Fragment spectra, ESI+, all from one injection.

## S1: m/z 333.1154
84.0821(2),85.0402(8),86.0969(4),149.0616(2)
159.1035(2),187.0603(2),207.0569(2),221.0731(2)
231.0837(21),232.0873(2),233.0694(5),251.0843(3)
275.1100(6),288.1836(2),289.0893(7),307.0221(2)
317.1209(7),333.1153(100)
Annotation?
Likely metal adduct ion. RT = 84 s

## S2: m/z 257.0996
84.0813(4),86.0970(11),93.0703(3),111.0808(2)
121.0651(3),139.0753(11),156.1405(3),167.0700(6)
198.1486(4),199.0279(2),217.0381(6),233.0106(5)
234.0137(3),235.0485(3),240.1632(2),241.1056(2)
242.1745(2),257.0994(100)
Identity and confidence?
Small ions: 121.0651 C8H9O+, 111.0808 C7H11O+, 93.0703 C7H9+, 86.0970 C5H12N+, 84.0813 C5H10N+. RT = 102 s

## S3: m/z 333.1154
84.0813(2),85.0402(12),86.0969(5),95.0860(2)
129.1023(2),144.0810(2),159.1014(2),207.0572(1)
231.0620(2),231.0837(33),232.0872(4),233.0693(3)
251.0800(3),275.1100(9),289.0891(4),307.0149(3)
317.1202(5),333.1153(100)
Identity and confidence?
Likely metal adduct ion. RT = 89 s

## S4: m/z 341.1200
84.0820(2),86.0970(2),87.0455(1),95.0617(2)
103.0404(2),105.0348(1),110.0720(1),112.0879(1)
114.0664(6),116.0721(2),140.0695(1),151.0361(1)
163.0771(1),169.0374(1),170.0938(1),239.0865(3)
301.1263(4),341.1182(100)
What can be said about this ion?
Small ions: 114.0664 C4H8N3O+, 86.0970 C5H12N+. RT = 84 s

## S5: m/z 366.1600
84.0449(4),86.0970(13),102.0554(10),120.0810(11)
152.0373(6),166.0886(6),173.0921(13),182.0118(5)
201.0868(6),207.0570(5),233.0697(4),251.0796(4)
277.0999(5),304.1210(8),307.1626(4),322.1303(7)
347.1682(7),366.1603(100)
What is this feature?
Small ions: 173.0921 C7H13N2O3+, 120.0810 C8H10N+, 102.0554 C4H8NO2+, 86.0970 C5H12N+, 84.0449 C4H6NO+. RT = 104 s

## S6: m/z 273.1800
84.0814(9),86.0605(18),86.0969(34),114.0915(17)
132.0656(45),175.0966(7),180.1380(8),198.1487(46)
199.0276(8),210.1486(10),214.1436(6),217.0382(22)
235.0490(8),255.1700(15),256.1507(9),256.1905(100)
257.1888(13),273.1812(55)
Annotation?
Ion formula probably C13H25N2O4+. This ion alone may not settle the call. RT = 107 s.
Assigned peaks: 273.1812 = precursor | 255.1700 = C13H23N2O3+ (H2O lost) | 214.1436 = C11H20NO3+ (C2H5NO lost) | 210.1486 = C12H20NO2+ (CH5NO2 lost) | 198.1487 = C11H20NO2+ (C2H5NO2 lost) | 180.1380 = C11H18NO+ (C2H7NO3 lost) | 175.0966 = C8H15O4+ (C5H10N2 lost) | 132.0656 = C5H10NO3+ | 114.0915 = C6H12NO+ | 86.0969 = C5H12N+ | 86.0605 = C4H8NO+ | 84.0814 = C5H10N+

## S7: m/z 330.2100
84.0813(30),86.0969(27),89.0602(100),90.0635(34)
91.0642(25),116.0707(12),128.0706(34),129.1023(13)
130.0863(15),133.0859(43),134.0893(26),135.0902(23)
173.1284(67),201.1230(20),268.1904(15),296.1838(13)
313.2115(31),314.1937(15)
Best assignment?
Small ions: 130.0863 C6H12NO2+, 129.1023 C6H13N2O+, 128.0706 C6H10NO2+, 116.0707 C5H10NO2+, 89.0602 C4H9O2+, 86.0969 C5H12N+, 84.0813 C5H10N+. RT = 108 s

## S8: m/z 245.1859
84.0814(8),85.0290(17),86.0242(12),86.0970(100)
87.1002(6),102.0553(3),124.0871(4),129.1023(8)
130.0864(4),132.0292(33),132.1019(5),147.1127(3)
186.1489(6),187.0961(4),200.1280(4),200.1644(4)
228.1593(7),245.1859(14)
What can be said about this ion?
Tentatively H-Leu-Ile-OH, CCC(C)C(NC(=O)C(N)CC(C)C)C(=O)O or a related isomer (C12H24N2O3, [M+H]+). RT = 98 s.
Chance of each structure for C12H24N2O3 [M+H]+: 0.18 Leucylleucine, CC(C)CC(N)C(=O)NC(CC(C)C)C(=O)O | 0.05 H-Leu-Ile-OH, CCC(C)C(NC(=O)C(N)CC(C)C)C(=O)O | 0.77 other
Assigned peaks: 245.1859 = precursor | 228.1593 = C12H22NO3+ (NH3 lost) | 186.1489 = C10H20NO2+ (C2H5NO lost) | 132.1019 = C6H14NO2+ | 130.0864 = C6H12NO2+ | 129.1023 = C6H13N2O+ | 86.0970 = C5H12N+ | 86.0242 = C3H4NO2+ | 85.0290 = C4H5O2+ | 84.0814 = C5H10N+

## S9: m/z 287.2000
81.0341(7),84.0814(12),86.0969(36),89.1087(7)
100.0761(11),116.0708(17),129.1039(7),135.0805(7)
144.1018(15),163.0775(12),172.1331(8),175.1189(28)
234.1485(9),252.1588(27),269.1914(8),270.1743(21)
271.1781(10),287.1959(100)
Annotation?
Mass differences fit NH3 to 270.1743, H2O to 269.1914. Small ions: 135.0805 C9H11O+, 86.0969 C5H12N+, 84.0814 C5H10N+, 81.0341 C5H5O+. RT = 86 s

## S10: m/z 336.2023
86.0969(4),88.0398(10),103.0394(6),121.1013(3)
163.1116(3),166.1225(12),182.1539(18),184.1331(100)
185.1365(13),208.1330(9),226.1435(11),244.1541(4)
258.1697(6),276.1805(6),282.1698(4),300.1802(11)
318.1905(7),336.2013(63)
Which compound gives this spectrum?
Tentative formulas, best first: C15H30NO7+ 0.82. Assuming C15H30NO7+: fragments: 318.1905 C15H28NO6+, 300.1802 C15H26NO5+, 282.1698 C15H24NO4+, 276.1805 C13H26NO5+, 258.1697 C13H24NO4+, 244.1541 C12H22NO4+, 226.1435 C12H20NO3+, 208.1330 C12H18NO2+, 184.1331 C10H18NO2+, 182.1539 C11H20NO+, 166.1225 C10H16NO+, 103.0394 C4H7O3+, 88.0398 C3H6NO2+, 86.0969 C5H12N+. RT = 107 s

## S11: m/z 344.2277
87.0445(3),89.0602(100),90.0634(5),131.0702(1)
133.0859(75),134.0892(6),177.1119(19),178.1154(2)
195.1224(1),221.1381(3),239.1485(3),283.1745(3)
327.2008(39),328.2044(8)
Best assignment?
Likely heptaethylene glycol, OCCOCCOCCOCCOCCOCCOCCO (C14H30O8, [M+NH4]+). RT = 105 s.
Chance of each structure for C14H30O8 [M+NH4]+: 0.82 heptaethylene glycol, OCCOCCOCCOCCOCCOCCOCCO | 0.18 other
Assigned peaks: 327.2008 = C14H31O8+ (NH3 lost) | 177.1119 = C8H17O4+ (piece *CCOCCOCCOCCO) | 133.0859 = C6H13O3+ (piece *CCOCCOCCO) | 89.0602 = C4H9O2+ (piece *CCOCCO)

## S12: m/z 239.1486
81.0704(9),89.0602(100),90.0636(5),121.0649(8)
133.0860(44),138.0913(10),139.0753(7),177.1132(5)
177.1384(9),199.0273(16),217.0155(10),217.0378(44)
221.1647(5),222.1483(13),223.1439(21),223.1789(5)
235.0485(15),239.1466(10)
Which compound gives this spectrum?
Tentatively pentaethylene glycol, OCCOCCOCCOCCOCCO or a related isomer (C10H22O6, [M+H]+). RT = 98 s.
Chance of each structure for C10H22O6 [M+H]+: 0.45 pentaethylene glycol, OCCOCCOCCOCCOCCO | 0.55 other
Assigned peaks: 239.1466 = precursor | 177.1132 = C8H17O4+ (C2H6O2 lost) | 139.0753 = C8H11O2+ | 133.0860 = C6H13O3+ | 121.0649 = C8H9O+ | 89.0602 = C4H9O2+ | 81.0704 = C6H9+

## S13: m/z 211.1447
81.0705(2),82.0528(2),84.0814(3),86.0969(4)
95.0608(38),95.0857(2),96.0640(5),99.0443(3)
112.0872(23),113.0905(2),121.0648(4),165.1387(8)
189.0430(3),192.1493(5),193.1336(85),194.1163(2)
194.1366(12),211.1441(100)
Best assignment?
Likely formula C11H18N2O2 ([M+H]+, ion C11H19N2O2+). This scan alone may not settle the call. RT = 103 s.
Chance of each structure for C11H18N2O2 [M+H]+: 0.39 8-(1H-imidazol-5-yl)octanoic acid, O=C(O)CCCCCCCc1cnc[nH]1 | 0.61 other
Assigned peaks: 211.1441 = precursor | 193.1336 = C11H17N2O+ (H2O lost) | 165.1387 = C10H17N2+ (CH2O2 lost) | 121.0648 = C8H9O+ (C3H10N2O lost) | 95.0608 = C5H7N2+ | 86.0969 = C5H12N+

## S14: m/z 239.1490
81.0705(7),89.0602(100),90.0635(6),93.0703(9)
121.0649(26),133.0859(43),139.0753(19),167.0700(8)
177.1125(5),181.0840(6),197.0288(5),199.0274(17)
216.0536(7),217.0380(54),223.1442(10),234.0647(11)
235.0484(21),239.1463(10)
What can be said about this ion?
Tentatively pentaethylene glycol, OCCOCCOCCOCCOCCO or a related isomer (C10H22O6, [M+H]+). RT = 105 s.
Chance of each structure for C10H22O6 [M+H]+: 0.43 pentaethylene glycol, OCCOCCOCCOCCOCCO | 0.57 other
Assigned peaks: 177.1125 = C8H17O4+ (C2H6O2 lost) | 139.0753 = C8H11O2+ | 133.0859 = C6H13O3+ | 121.0649 = C8H9O+ | 93.0703 = C7H9+ | 89.0602 = C4H9O2+ | 81.0705 = C6H9+

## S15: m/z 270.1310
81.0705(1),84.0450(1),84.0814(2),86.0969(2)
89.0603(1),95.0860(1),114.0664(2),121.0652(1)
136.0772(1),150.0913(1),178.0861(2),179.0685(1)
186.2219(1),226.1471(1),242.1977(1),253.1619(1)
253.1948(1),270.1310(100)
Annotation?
Composition C11H21NNaO5+; not identified further. This ion alone may not settle the call. RT = 98 s

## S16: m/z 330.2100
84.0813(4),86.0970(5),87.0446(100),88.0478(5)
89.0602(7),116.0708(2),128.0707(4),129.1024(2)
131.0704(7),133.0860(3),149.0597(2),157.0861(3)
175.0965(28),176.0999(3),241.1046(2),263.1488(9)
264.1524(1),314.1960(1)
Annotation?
Tentative formulas, best first: C17H32NO3S+ 0.12. Small ions: 131.0704 C6H11O3+, 89.0602 C4H9O2+, 87.0446 C4H7O2+. RT = 101 s

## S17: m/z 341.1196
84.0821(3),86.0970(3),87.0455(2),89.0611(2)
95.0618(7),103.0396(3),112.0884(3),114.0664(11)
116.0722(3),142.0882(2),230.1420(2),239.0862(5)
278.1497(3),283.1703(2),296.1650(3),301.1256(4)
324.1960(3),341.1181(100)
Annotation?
Small ions: 114.0664 C4H8N3O+, 103.0396 C4H7O3+, 86.0970 C5H12N+. RT = 92 s

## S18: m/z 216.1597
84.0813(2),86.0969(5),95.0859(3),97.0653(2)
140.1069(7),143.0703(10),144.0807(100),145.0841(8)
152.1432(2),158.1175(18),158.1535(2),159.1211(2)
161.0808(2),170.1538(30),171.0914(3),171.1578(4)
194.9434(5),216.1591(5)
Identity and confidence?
Likely formula C11H21NO3 ([M+H]+, ion C11H22NO3+). Some main peaks are unassigned, so the spectrum may be mixed. RT = 94 s

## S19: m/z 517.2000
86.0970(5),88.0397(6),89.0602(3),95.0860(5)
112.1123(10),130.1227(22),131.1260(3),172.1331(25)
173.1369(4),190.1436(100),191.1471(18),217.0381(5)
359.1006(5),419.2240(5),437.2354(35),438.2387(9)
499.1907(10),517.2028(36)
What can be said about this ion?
Ion formula probably C18H39NaO13P+. This scan alone may not settle the call. Some main peaks are unassigned, so the spectrum may be mixed. RT = 103 s

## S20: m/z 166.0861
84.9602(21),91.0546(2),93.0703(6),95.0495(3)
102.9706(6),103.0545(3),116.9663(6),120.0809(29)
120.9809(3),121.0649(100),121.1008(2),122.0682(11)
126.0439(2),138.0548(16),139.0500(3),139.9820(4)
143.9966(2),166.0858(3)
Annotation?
Likely formula C9H11NO2 ([M+H]+, ion C9H12NO2+). RT = 83 s.
Chance of each structure for C9H11NO2 [M+H]+: 0.27 Phenylalanine, NC(Cc1ccccc1)C(=O)O | 0.03 N-Formyltyramine, O=CNCCc1ccc(O)cc1 | 0.70 other
Assigned peaks: 166.0858 = precursor | 138.0548 = C7H8NO2+ (C2H4 lost) | 121.0649 = C8H9O+ (CH3NO lost) | 120.0809 = C8H10N+ (CH2O2 lost) | 93.0703 = C7H9+ (C2H3NO2 lost)

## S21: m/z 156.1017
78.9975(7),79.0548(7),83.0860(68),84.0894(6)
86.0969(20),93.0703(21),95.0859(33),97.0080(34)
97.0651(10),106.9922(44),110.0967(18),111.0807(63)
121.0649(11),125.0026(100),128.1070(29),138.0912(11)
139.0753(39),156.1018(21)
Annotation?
Composition C8H14NO2+; not identified further. RT = 88 s.
Assigned peaks: 156.1018 = precursor | 139.0753 = C8H11O2+ (NH3 lost) | 138.0912 = C8H12NO+ (H2O lost) | 128.1070 = C7H14NO+ (CO lost) | 121.0649 = C8H9O+ (H2O + NH3 lost) | 111.0807 = C7H11O+ (CH3NO lost) | 110.0967 = C7H12N+ (CH2O2 lost) | 97.0651 = C6H9O+ (C2H5NO lost) | 95.0859 = C7H11+ (CH3NO2 lost) | 93.0703 = C7H9+ (CH5NO2 lost) | 86.0969 = C5H12N+ (C3H2O2 lost) | 83.0860 = C6H11+ (C2H3NO2 lost) | 79.0548 = C6H7+ (C2H7NO2 lost)

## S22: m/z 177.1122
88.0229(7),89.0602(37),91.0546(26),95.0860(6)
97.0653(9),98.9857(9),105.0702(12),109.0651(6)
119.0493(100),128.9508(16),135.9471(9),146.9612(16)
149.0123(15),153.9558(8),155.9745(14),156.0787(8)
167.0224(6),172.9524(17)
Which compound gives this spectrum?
Likely formula C8H16O4 ([M+H]+, ion C8H17O4+). Some main peaks are unassigned, so the spectrum may be mixed. RT = 90 s

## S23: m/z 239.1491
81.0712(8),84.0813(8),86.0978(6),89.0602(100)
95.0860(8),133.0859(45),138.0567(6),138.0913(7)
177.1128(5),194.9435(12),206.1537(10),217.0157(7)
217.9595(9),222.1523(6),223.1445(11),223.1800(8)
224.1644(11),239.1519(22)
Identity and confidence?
Likely formula C10H22O6 ([M+H]+, ion C10H23O6+). RT = 92 s.
Chance of each structure for C10H22O6 [M+H]+: 0.43 pentaethylene glycol, OCCOCCOCCOCCOCCO | 0.57 other
Assigned peaks: 239.1519 = precursor | 177.1128 = C8H17O4+ (C2H6O2 lost) | 133.0859 = C6H13O3+ | 95.0860 = C7H11+ | 89.0602 = C4H9O2+

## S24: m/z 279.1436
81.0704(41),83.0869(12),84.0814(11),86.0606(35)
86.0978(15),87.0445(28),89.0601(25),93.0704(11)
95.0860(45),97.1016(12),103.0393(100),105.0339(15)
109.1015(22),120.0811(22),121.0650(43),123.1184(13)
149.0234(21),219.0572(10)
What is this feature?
Small ions: 120.0811 C8H10N+, 109.1015 C8H13+, 103.0393 C4H7O3+, 97.1016 C7H13+, 95.0860 C7H11+, 93.0704 C7H9+, 89.0601 C4H9O2+, 87.0445 C4H7O2+, 86.0606 C4H8NO+, 84.0814 C5H10N+, 81.0704 C6H9+. RT = 83 s

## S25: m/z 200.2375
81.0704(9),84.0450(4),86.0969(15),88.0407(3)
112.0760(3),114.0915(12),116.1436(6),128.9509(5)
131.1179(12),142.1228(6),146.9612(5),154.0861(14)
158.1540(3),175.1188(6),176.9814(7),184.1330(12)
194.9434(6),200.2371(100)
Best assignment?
Likely inorganic or metal-containing ion. This scan alone may not settle the call. RT = 83 s

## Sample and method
Source: Homo sapiens
Mass spectrometer: Q Exactive
Preparation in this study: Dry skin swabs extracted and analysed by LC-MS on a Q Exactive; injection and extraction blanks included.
Run details: time: 18 days since placement; clinical group: post rupture; material: skin swab, left hip (dry swab)
Data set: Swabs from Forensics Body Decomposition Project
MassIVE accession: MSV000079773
